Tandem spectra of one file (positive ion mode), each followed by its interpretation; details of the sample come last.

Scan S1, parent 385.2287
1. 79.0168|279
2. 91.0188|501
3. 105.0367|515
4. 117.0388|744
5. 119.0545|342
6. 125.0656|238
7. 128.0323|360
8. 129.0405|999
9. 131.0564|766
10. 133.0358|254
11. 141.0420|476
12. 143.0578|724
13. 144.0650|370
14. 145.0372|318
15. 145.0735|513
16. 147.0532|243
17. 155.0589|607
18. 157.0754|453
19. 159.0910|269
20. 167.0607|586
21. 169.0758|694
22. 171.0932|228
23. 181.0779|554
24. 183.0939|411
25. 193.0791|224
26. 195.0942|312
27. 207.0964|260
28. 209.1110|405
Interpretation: Low-mass fragments fit 167.0607 C11H7N2+, 144.0650 C6H10NO3+. Retention 3.6 min.

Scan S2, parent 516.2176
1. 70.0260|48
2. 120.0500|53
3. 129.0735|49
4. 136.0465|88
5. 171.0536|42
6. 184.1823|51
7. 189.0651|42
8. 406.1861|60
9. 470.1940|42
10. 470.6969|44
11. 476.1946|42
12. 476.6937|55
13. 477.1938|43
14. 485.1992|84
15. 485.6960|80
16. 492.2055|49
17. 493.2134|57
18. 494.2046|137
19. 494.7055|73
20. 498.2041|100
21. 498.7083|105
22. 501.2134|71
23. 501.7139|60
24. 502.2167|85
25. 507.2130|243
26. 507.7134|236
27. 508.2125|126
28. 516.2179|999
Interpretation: Not annotated. Retention 3.7 min.

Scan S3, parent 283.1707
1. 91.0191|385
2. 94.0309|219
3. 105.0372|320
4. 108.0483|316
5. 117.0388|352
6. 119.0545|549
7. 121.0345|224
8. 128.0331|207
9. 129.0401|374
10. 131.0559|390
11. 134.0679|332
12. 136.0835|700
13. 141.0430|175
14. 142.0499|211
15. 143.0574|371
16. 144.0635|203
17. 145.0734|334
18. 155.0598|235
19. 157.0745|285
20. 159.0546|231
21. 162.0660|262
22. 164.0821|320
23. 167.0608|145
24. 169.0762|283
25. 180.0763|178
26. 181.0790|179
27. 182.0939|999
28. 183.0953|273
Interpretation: Not annotated. Retention 4.6 min.

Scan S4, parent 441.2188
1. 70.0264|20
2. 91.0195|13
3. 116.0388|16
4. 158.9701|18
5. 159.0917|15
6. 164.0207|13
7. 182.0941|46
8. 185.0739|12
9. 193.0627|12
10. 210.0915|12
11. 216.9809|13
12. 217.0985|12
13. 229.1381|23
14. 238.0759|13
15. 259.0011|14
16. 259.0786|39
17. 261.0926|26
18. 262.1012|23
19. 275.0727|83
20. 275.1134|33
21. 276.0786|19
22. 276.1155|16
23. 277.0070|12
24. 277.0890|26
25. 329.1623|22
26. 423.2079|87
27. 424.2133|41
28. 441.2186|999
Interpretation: Mass differences fit H2O to 423.2079. Low-mass fragments fit 159.0917 C10H11N2+. Retention 3.9 min.

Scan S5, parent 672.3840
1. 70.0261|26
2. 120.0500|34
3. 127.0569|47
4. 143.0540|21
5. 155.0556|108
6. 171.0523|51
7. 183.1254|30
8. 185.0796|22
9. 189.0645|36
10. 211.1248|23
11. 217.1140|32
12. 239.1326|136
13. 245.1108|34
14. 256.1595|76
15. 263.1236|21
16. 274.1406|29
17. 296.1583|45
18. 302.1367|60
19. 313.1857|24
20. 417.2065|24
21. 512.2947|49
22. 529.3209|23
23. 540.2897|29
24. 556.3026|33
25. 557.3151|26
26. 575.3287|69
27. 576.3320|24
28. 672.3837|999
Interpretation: Unknown. Retention 2.7 min.

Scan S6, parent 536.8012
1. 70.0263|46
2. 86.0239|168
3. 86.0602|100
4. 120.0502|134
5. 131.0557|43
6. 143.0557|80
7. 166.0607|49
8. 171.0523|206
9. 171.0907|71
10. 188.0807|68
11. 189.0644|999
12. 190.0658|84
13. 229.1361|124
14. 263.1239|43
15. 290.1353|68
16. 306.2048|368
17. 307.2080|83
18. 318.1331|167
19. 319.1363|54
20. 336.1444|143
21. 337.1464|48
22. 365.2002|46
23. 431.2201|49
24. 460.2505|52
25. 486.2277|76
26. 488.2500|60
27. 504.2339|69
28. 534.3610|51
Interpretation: Low-mass fragments fit 86.0602 C4H8NO+, 86.0239 C3H4NO2+. Retention 3.6 min.

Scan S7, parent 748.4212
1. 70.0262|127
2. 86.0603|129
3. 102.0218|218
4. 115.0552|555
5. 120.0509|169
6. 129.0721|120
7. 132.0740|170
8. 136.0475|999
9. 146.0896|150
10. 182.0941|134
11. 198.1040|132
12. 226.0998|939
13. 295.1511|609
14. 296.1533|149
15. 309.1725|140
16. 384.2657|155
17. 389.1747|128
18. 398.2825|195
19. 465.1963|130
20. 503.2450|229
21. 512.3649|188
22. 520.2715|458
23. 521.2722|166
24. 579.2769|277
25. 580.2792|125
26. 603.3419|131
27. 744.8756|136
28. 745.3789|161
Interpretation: Low-mass fragments fit 86.0603 C4H8NO+. Retention 4.6 min.

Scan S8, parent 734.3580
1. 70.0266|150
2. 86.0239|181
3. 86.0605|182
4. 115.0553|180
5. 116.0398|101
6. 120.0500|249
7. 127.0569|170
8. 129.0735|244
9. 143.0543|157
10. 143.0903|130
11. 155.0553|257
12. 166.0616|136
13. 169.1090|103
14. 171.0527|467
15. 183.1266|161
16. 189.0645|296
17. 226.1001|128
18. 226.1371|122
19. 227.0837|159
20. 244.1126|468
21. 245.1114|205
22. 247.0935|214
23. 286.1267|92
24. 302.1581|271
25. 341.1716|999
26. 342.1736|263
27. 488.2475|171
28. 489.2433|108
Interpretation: Low-mass fragments fit 86.0605 C4H8NO+, 86.0239 C3H4NO2+. Retention 2.9 min.

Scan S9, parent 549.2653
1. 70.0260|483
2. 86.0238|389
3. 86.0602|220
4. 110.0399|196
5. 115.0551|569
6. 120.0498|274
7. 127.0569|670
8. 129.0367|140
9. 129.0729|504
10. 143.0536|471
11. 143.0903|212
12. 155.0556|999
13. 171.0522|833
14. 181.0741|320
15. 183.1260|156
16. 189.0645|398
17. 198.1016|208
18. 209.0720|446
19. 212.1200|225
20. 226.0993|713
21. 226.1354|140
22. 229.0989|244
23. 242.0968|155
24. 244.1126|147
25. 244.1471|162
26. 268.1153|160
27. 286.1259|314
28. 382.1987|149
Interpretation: Low-mass fragments fit 86.0602 C4H8NO+, 86.0238 C3H4NO2+. Retention 2.4 min.

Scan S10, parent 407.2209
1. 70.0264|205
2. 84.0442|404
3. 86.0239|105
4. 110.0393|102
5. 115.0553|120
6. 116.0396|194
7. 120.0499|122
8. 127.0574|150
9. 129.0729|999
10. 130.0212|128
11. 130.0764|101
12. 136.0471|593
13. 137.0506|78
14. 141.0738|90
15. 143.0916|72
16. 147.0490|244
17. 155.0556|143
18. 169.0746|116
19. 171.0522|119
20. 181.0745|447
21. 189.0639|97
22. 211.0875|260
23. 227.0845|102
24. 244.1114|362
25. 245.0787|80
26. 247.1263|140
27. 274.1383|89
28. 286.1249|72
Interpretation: Low-mass fragments fit 86.0239 C3H4NO2+, 84.0442 C4H6NO+. Retention 0.6 min.

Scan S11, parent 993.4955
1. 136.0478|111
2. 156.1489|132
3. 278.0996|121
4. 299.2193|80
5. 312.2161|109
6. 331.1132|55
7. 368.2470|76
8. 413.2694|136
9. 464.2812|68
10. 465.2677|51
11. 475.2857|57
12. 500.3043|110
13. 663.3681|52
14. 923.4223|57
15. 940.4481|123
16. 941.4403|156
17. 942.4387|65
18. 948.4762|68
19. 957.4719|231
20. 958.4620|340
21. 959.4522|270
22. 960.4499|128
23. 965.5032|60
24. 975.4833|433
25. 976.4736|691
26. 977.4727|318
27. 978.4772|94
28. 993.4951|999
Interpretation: Mass differences fit H2O to 975.4833, 2 H2O to 957.4719. Retention 3.7 min.

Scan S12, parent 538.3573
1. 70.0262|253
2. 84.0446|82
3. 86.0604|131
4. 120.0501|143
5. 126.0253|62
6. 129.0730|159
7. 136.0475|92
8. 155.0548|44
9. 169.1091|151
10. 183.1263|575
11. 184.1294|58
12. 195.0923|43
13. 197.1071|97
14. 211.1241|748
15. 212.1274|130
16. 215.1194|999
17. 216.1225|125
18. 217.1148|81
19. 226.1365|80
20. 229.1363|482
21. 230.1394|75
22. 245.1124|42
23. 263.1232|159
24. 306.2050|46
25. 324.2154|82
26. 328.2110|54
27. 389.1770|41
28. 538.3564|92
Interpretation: Low-mass fragments fit 86.0604 C4H8NO+, 84.0446 C4H6NO+. Retention 3.2 min.

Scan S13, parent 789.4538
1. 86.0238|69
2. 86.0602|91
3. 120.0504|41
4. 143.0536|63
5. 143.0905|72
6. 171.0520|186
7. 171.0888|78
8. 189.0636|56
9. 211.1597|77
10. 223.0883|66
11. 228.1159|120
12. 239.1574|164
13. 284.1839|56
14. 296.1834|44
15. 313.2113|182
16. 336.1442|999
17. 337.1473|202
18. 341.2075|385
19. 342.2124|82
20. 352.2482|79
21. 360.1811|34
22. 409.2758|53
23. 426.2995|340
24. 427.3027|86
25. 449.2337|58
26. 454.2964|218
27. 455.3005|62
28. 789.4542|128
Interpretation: Low-mass fragments fit 86.0602 C4H8NO+, 86.0238 C3H4NO2+. Retention 3.7 min.

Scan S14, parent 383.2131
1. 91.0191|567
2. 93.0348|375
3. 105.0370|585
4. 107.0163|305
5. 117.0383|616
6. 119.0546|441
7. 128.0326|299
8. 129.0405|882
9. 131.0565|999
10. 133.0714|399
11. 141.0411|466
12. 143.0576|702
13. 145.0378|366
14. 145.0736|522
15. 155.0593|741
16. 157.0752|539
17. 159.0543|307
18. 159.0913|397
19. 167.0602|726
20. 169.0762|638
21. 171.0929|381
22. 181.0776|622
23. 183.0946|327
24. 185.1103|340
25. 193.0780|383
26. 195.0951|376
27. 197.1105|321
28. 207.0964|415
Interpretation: Low-mass fragments fit 159.0913 C10H11N2+. Retention 3.9 min.

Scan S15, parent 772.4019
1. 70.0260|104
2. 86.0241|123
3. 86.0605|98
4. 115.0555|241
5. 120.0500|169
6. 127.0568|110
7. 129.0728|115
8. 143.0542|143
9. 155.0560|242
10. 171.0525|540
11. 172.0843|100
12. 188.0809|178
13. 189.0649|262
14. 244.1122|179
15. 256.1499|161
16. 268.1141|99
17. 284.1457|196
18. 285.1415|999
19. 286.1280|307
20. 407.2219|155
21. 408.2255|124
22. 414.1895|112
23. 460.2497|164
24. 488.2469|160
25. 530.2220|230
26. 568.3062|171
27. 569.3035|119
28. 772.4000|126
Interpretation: Low-mass fragments fit 86.0605 C4H8NO+, 86.0241 C3H4NO2+. Retention 2.9 min.

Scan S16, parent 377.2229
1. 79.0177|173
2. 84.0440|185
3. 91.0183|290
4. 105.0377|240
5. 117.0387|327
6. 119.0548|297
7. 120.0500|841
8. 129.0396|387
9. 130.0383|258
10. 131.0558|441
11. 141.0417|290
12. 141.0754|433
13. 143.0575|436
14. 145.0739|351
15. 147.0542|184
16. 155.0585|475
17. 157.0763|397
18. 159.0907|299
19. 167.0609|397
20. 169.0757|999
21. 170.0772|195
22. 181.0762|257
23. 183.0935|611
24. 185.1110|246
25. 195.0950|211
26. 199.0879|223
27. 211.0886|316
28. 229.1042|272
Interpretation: Low-mass fragments fit 167.0609 C11H7N2+, 157.0763 C10H9N2+, 84.0440 C4H6NO+, 79.0177 C5H3O+. Retention 3.3 min.

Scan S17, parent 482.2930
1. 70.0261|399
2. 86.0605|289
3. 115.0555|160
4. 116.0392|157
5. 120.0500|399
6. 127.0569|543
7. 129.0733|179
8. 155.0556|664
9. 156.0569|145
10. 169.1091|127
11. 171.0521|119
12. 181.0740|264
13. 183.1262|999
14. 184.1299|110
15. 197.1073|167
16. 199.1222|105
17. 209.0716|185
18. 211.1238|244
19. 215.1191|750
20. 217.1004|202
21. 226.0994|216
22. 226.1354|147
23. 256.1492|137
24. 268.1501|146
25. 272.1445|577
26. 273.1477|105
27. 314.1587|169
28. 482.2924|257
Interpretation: Low-mass fragments fit 86.0605 C4H8NO+. Retention 2.9 min.

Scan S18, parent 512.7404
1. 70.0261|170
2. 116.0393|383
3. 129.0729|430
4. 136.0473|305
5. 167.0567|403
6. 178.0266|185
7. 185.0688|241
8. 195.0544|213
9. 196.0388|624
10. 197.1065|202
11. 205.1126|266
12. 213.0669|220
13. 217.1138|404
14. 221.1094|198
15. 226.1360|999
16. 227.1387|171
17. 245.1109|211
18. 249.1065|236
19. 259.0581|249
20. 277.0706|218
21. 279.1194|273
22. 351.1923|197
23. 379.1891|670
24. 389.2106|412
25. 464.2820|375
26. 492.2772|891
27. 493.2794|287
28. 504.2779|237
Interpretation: Low-mass fragments fit 167.0567 C6H7N4O2+. Retention 2.8 min.

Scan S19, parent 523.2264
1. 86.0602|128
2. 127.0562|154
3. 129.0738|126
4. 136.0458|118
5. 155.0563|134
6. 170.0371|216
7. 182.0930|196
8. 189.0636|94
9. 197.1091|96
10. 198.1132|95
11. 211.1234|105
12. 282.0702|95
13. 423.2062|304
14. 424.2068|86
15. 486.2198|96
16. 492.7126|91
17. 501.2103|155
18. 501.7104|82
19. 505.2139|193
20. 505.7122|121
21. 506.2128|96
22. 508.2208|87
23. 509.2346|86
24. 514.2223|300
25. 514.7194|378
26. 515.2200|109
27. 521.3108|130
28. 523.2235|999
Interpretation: Mass differences fit H2O to 505.2139. Low-mass fragments fit 86.0602 C4H8NO+. Retention 3.9 min.

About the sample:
Study organism: Skin microbe isolates
Acquired on: impact HD
Setting: human skin isolate
Material: culture extract of skin isolate
Extract: SPE HLB, 100% MeOH elution
Medium: TSB
Study: Human Skin Microbiome Isolates
